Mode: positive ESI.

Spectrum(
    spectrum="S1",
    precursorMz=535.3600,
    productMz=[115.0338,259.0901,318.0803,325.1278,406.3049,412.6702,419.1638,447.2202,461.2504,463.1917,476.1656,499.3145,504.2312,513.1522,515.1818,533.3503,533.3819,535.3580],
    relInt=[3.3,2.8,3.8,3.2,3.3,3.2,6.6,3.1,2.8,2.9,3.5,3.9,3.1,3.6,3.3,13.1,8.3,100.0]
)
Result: No confident formula. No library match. tR 5.7 min.
